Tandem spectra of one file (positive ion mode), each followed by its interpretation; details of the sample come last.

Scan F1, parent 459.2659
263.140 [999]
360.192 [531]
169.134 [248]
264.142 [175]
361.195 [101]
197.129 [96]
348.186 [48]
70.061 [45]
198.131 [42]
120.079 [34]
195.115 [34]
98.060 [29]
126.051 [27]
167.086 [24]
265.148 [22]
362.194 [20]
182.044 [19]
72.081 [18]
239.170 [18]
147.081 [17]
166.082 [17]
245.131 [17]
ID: Tentative composition C24H35N4O5+. A better scan would help confirm this. (p = 0.83). Observed at 158 s.
Peaks: m/z 169.134 C9H17N2O+ | m/z 197.129 C10H17N2O2+ | m/z 360.192 C19H26N3O4+ loss of C5H9NO
Candidates for C24H34N4O5 [M+H]+, with the chance of each: CC(C)C(N)C(=O)N1CCCC1C(=O)N1CCCC1C(=O)NC(Cc1ccccc1)C(=O)O (in silico): 0.08 | CC(C)C(NC(=O)C1CCCN1)C(=O)N1CCCC1C(=O)NC(Cc1ccccc1)C(=O)O (in silico): 0.03 | other: 0.89

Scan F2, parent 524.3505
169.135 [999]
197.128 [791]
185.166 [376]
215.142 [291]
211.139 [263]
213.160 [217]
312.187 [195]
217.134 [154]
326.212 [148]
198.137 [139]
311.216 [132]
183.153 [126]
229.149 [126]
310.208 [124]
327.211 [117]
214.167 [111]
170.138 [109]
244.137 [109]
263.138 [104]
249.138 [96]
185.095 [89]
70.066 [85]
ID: Tentative composition C26H46N5O6+. A better scan would help confirm this. (p = 0.71). Observed at 160 s.
Peaks: m/z 70.066 C4H8N+ | m/z 169.135 C9H17N2O+ | m/z 185.095 C13H13O+ | m/z 185.166 C10H21N2O+ | m/z 197.128 C10H17N2O2+ | m/z 211.139 C6H19N4O4+ | m/z 213.160 C11H21N2O2+ | m/z 214.167 C9H20N5O+ | m/z 215.142 C15H19O+ | m/z 217.134 C13H17N2O+ | m/z 249.138 C17H17N2+ | m/z 310.208 C11H28N5O5+ | m/z 311.216 C13H31N2O6+ | m/z 312.187 C10H26N5O6+
Candidates for C26H45N5O6 [M+H]+, with the chance of each: CC(C)CC(NC(=O)C(N)C(C)C)C(=O)N1CCCC1C(=O)NC(C(=O)N1CCCC1C(=O)O)C(C)C: 0.37 | other: 0.63

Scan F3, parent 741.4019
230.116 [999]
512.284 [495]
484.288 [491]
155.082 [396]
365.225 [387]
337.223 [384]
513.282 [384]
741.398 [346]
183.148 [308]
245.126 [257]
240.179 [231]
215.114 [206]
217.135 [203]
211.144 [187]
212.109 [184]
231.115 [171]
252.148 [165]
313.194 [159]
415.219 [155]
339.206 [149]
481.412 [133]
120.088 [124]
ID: [M+H]+ of C36H52N8O9; a weak lead is CCC(C)C(NC(=O)C1CCCN1C(=O)CNC(=O)C1CCCN1C(=O)C(N)Cc1ccccc1)C(=O)N1CCCC1C(=O)NC(CC(N)=O)C(=O)O or something close to it. A better scan would help confirm this. (p = 0.50). Observed at 161 s.
Peaks: m/z 155.082 C7H11N2O2+ | m/z 211.144 C11H19N2O2+ | m/z 215.114 C8H15N4O3+ | m/z 217.135 C13H17N2O+ | m/z 741.398 C36H53N8O9+ precursor
Candidates for C36H52N8O9 [M+H]+, with the chance of each: CCC(C)C(NC(=O)C1CCCN1C(=O)CNC(=O)C1CCCN1C(=O)C(N)Cc1ccccc1)C(=O)N1CCCC1C(=O)NC(CC(N)=O)C(=O)O: 0.28 | other: 0.72

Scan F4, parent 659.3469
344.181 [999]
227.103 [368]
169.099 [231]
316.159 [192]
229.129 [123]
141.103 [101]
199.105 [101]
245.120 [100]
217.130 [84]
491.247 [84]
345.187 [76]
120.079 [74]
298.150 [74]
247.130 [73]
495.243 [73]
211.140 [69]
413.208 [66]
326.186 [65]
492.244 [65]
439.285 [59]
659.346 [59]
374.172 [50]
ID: Likely formula C32H46N6O9 ([M+H]+, ion C32H47N6O9+). A better scan would help confirm this. (p = 0.92). Observed at 161 s.
Peaks: m/z 141.103 C7H13N2O+ | m/z 169.099 C8H13N2O2+ | m/z 199.105 C4H15N4O5+ | m/z 211.140 C6H19N4O4+ | m/z 217.130 C8H17N4O3+ | m/z 229.129 C9H17N4O3+ | m/z 659.346 C32H47N6O9+ precursor
Candidates for C32H46N6O9 [M+H]+, with the chance of each: CC(N)C(=O)N1CCCC1C(=O)NC(Cc1ccccc1)C(=O)N1CCCC1C(=O)NC(CCC(=O)O)C(=O)NC(C(=O)O)C(C)C (in silico): 0.20 | other: 0.80

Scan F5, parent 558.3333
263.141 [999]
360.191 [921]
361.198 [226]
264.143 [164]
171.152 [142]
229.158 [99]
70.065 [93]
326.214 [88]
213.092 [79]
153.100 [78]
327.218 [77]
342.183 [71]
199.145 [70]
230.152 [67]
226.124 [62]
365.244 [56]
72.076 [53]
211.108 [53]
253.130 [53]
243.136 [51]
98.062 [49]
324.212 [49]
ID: [M+H]+ of C29H43N5O6; probably CC(C)C(N)C(=O)NC(C(=O)N1CCCC1C(=O)N1CCCC1C(=O)NC(Cc1ccccc1)C(=O)O)C(C)C or a near isomer. (p = 0.74). Observed at 162 s.
Peaks: m/z 70.065 C4H8N+ | m/z 199.145 C10H19N2O2+ | m/z 211.108 C10H15N2O3+ | m/z 213.092 C14H13O2+ | m/z 226.124 C15H16NO+ | m/z 229.158 C16H21O+ | m/z 253.130 C11H17N4O3+ | m/z 324.212 C13H30N3O6+ | m/z 326.214 C21H28NO2+ | m/z 342.183 C19H24N3O3+ | m/z 361.198 C21H29O5+ loss of C8H15N5O
Candidates for C29H43N5O6 [M+H]+, with the chance of each: CC(C)C(N)C(=O)NC(C(=O)N1CCCC1C(=O)N1CCCC1C(=O)NC(Cc1ccccc1)C(=O)O)C(C)C: 0.74 | other: 0.26

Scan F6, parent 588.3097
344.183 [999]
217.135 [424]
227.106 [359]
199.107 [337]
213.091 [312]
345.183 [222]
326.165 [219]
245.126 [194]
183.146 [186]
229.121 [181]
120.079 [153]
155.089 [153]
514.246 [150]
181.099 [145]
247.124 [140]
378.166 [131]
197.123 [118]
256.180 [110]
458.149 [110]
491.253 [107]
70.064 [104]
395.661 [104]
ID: Likely formula C29H41N5O8 ([M+H]+, ion C29H42N5O8+). A better scan would help confirm this. (p = 0.80). Observed at 165 s.
Peaks: m/z 70.064 C4H8N+ | m/z 120.079 C8H10N+ | m/z 197.123 C5H17N4O4+ | m/z 199.107 C9H15N2O3+ | m/z 213.091 C14H13O2+ | m/z 217.135 C13H17N2O+ | m/z 227.106 C15H15O2+ | m/z 247.124 C17H15N2+ | m/z 256.180 C16H22N3+ | m/z 326.165 C10H24N5O7+ | m/z 491.253 C24H35N4O7+ loss of C5H7NO

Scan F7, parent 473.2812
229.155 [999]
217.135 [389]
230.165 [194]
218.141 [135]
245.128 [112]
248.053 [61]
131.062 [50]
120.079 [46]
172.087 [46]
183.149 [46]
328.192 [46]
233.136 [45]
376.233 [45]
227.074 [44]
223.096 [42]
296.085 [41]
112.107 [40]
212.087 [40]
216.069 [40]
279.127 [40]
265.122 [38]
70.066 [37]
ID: Likely formula C25H36N4O5 ([M+H]+, ion C25H37N4O5+). Class: Polypeptides. A better scan would help confirm this. (p = 0.83). Observed at 171 s.
Peaks: m/z 120.079 C8H10N+ | m/z 131.062 C8H7N2+ | m/z 172.087 C10H10N3+ | m/z 183.149 C10H19N2O+ | m/z 217.135 C13H17N2O+ | m/z 229.155 C11H21N2O3+ | m/z 230.165 C14H20N3+ | m/z 233.136 C11H21O5+ | m/z 245.128 C14H17N2O2+ | m/z 248.053 C12H10NO5+ | m/z 328.192 C20H26NO3+ loss of C5H11N3O2
Candidates for C25H36N4O5 [M+H]+, with the chance of each: CCC(C)C(NC(=O)C1CCCN1C(=O)C(Cc1ccccc1)NC(=O)C1CCCN1)C(=O)O (in silico): 0.15 | CC(C)CC(NC(=O)C1CCCN1C(=O)C(Cc1ccccc1)NC(=O)C1CCCN1)C(=O)O (in silico): 0.03 | other: 0.82

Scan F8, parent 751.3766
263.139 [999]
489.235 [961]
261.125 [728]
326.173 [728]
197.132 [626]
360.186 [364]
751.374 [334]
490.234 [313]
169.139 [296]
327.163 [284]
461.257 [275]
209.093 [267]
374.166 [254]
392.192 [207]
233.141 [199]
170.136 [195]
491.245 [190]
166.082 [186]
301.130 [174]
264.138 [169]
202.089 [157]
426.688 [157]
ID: Tentative composition C38H51N6O10+. A better scan would help confirm this. (p = 0.63). Observed at 171 s.
Peaks: m/z 166.082 C4H12N3O4+ | m/z 197.132 C15H17+ | m/z 209.093 C10H13N2O3+ | m/z 233.141 C12H17N4O+ | m/z 263.139 C14H19N2O3+ | m/z 264.138 C18H18NO+ | m/z 751.374 C38H51N6O10+ precursor
Candidates for C38H50N6O10 [M+H]+, with the chance of each: CC(C)C(NC(=O)C1CCCN1C(=O)C(N)Cc1ccc(O)cc1)C(=O)NC(CCC(=O)O)C(=O)N1CCCC1C(=O)NC(Cc1ccccc1)C(=O)O: 0.42 | other: 0.58

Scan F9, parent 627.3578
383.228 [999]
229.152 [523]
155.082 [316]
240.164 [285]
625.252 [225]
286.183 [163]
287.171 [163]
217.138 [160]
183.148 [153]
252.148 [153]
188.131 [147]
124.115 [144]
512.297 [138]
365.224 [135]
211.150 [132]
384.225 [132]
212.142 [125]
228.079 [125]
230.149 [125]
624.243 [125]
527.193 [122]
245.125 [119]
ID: Tentative composition C32H47N6O7+. A better scan would help confirm this. (p = 0.72). Observed at 177 s.
Peaks: m/z 155.082 C7H11N2O2+ | m/z 183.148 C10H19N2O+ | m/z 212.142 C15H18N+ | m/z 229.152 C11H21N2O3+ | m/z 230.149 C10H20N3O3+ | m/z 240.164 C7H22N5O4+ | m/z 245.125 C9H17N4O4+ | m/z 286.183 C18H24NO2+ | m/z 287.171 C12H23N4O4+
Candidates for C32H46N6O7 [M+H]+, with the chance of each: Isoleucine, L-prolyl-phenylalanyl-prolylglycyl-prolyl-, CCC(C)C(NC(=O)C1CCCN1C(=O)CNC(=O)C1CCCN1C(=O)C(Cc1ccccc1)NC(=O)C1CCCN1)C(=O)O: 0.27 | other: 0.73

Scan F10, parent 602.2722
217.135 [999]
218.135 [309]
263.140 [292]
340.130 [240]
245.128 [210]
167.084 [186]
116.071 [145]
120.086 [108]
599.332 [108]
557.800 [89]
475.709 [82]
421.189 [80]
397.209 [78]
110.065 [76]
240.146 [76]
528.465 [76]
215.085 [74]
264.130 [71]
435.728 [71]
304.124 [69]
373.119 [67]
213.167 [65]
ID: Tentative composition C29H40N5O7S+. A better scan would help confirm this. (p = 0.69). Observed at 179 s.
Peaks: m/z 116.071 C5H10NO2+ | m/z 120.086 C5H14NS+ | m/z 213.167 C13H25S+ | m/z 245.128 C14H17N2O2+
Candidates for C29H39N5O7S [M+H]+, with the chance of each: CSCCC(NC(=O)C1CCC(=O)N1)C(=O)N1CCCC1C(=O)NC(Cc1ccccc1)C(=O)N1CCCC1C(=O)O (in silico): 0.14 | other: 0.86

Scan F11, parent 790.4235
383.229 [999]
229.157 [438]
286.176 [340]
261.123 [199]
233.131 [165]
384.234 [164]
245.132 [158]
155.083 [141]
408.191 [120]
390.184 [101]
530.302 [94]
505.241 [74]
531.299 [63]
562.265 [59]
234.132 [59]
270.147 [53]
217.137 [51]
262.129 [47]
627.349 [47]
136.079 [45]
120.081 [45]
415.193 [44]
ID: Tentative composition C41H56N7O9+. A better scan would help confirm this. (p = 0.66). Observed at 183 s.
Peaks: m/z 120.081 C8H10N+ | m/z 155.083 C7H11N2O2+ | m/z 245.132 C19H17+ | m/z 261.123 C14H17N2O3+
Candidates for C41H55N7O9 [M+H]+, with the chance of each: CCC(C)C(NC(=O)C1CCCN1C(=O)CNC(=O)C1CCCN1C(=O)C(Cc1ccccc1)NC(=O)C1CCCN1C(=O)C(N)Cc1ccc(O)cc1)C(=O)O: 0.38 | other: 0.62

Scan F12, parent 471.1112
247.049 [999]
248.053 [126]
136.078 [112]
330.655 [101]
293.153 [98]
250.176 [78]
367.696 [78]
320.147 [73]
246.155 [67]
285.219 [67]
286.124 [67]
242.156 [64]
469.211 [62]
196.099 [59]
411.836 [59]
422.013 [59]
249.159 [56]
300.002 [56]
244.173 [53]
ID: The ion is C26H16N4NaO4+. A better scan would help confirm this. (p = 0.93). Observed at 202 s.

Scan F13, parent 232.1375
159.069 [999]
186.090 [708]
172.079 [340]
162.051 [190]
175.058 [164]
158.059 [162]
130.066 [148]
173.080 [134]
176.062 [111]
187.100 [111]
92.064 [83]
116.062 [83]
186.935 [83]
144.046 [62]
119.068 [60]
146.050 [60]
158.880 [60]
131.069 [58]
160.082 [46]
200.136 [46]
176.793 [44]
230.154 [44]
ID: Probably not a sample metabolite as such: calcium adduct ion, CaC13H22N+. A better scan would help confirm this. (p = 0.66). Observed at 208 s.

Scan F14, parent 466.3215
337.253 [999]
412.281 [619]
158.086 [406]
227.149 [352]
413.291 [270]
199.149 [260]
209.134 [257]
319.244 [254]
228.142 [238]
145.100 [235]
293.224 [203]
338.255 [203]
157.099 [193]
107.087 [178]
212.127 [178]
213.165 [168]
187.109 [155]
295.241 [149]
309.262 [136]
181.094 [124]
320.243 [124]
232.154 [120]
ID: Tentative composition C26H44NO6+. (p = 0.74). Observed at 215 s.
Peaks: m/z 145.100 C11H13+ | m/z 199.149 C15H19+ | m/z 209.134 C16H17+ | m/z 212.127 C11H18NO3+ | m/z 213.165 C16H21+ | m/z 232.154 C11H22NO4+ | m/z 320.243 C16H34NO5+ loss of C10H10O | m/z 337.253 C24H33O+ loss of C2H11NO5 | m/z 413.291 C23H41O6+ loss of C3H3N

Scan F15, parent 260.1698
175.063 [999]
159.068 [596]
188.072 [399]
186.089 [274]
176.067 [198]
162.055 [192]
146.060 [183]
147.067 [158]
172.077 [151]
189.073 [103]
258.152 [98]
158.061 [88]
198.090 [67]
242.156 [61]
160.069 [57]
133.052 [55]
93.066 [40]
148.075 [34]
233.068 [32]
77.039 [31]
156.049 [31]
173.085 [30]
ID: Probably not a sample metabolite as such: calcium adduct ion, CaC15H26N+. (p = 0.82). Observed at 220 s.

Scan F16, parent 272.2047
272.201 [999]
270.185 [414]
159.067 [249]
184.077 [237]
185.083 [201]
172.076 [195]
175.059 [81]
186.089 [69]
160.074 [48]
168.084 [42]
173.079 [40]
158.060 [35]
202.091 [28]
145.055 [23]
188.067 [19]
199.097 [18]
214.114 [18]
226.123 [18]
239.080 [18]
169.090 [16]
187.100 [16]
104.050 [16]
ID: Tentative composition C18H26NO+. A better scan would help confirm this. Observed at 241 s.

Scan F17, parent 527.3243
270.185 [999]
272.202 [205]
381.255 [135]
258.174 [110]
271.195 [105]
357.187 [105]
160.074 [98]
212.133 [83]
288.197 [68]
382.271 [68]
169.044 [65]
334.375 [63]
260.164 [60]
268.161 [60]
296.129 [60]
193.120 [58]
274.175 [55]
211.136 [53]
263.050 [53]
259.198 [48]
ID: [M+Na]+ of C26H48O9; a weak lead is Rha-C10-C10, CCCCCCCC(CC(=O)O)OC(=O)CC(CCCCCCC)OC1OC(C)C(O)C(O)C1O or something close to it. A better scan would help confirm this. (p = 0.63). Observed at 258 s.
Candidates for C26H48O9 [M+Na]+, with the chance of each: Rha-C10-C10, CCCCCCCC(CC(=O)O)OC(=O)CC(CCCCCCC)OC1OC(C)C(O)C(O)C1O: 0.63 | other: 0.37

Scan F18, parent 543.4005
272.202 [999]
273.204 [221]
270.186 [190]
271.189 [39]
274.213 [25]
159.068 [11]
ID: Tentative composition C36H51N2O2+. (p = 0.82). Observed at 276 s.
Peaks: m/z 270.186 C18H24NO+ | m/z 272.202 C18H26NO+

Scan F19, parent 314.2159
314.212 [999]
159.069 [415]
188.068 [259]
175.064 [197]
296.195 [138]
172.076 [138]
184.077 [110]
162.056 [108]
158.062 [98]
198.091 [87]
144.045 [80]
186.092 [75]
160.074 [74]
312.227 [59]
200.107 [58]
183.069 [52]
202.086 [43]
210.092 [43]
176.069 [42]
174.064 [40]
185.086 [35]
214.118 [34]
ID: Tentative composition C20H28NO2+. (p = 0.74). Observed at 282 s.
Peaks: m/z 144.045 C9H6NO+ loss of C11H22O | m/z 158.062 C10H8NO+ loss of C10H20O | m/z 162.056 C9H8NO2+ loss of C11H20 | m/z 172.076 C11H10NO+ loss of C9H18O | m/z 184.077 C12H10NO+ loss of C8H18O | m/z 186.092 C12H12NO+ loss of C8H16O | m/z 198.091 C13H12NO+ loss of C7H16O | m/z 200.107 C13H14NO+ loss of C7H14O | m/z 202.086 C12H12NO2+ loss of C8H16 | m/z 314.212 C20H28NO2+ precursor
Candidates for C20H27NO2 [M+H]+, with the chance of each: 1-hydroxy-2-[(Z)-undec-4-enyl]quinolin-4-one, CCCCCCC=CCCCc1cc(=O)c2ccccc2n1O: 0.07 | 1-methoxy-3-methyl-2-[(E)-non-2-enyl]quinolin-4-one, CCCCCCC=CCc1c(C)c(=O)c2ccccc2n1OC: 0.05 | other: 0.88

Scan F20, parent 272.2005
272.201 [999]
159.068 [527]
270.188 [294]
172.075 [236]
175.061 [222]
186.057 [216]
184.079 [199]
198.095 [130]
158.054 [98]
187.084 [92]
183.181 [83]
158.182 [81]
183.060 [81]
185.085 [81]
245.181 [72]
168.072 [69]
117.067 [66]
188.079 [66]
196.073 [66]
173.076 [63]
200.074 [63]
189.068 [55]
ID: Likely formula C18H25NO ([M+H]+, ion C18H26NO+). Observed at 289 s.

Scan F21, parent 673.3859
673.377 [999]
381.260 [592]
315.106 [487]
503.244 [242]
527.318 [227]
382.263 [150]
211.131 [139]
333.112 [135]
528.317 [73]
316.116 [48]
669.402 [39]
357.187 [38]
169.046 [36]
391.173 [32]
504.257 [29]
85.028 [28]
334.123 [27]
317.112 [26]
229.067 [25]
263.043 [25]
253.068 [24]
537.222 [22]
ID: [M+Na]+ of C32H58O13; a weak lead is Rha-Rha-C10-C10, CCCCCCCC(CC(=O)O)OC(=O)CC(CCCCCCC)OC1OC(C)C(O)C(O)C1OC1OC(C)C(O)C(O)C1O or something close to it. Class: Fatty Acyls. (p = 0.65). Observed at 295 s.
Peaks: m/z 169.046 C6H10NaO4+ | m/z 263.043 C9H11O9+ | m/z 527.318 C26H48NaO9+ loss of C6H10O4 | m/z 673.377 C32H58NaO13+ precursor
Candidates for C32H58O13 [M+Na]+, with the chance of each: Rha-Rha-C10-C10, CCCCCCCC(CC(=O)O)OC(=O)CC(CCCCCCC)OC1OC(C)C(O)C(O)C1OC1OC(C)C(O)C(O)C1O: 0.65 | CCCCCCCC(CC(=O)O)OC(=O)CC(CCCCCCC)OC1OC(C)C(O)C(OC2OC(C)C(O)C(O)C2O)C1O: 0.06 | CCCCCCCC(CC(=O)O)OC(=O)CC(CCCCCCC)OC1(OC2OC(C)C(O)C(O)C2O)COC(C)C(O)C1O: 0.05 | CCCCCC(C)C(CC(=O)O)OC(=O)CC(OC1OC(C)C(O)C(O)C1OC1OC(C)C(O)C(O)C1O)C(C)CCCCC: 0.04 | other: 0.20

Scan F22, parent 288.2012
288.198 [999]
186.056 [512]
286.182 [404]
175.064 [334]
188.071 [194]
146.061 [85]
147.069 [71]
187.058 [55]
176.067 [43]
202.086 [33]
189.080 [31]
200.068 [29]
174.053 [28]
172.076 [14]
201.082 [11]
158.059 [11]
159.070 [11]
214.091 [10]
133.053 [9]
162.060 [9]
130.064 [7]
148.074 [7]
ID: Probably not a sample metabolite as such: calcium adduct ion, CaC17H30N+. (p = 0.56). Observed at 297 s.

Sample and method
Species: Pseudomonas aeruginosa
Instrument: microTOF LC
Strain: PA14
Extract: ethyl acetate/methanol
Genotype: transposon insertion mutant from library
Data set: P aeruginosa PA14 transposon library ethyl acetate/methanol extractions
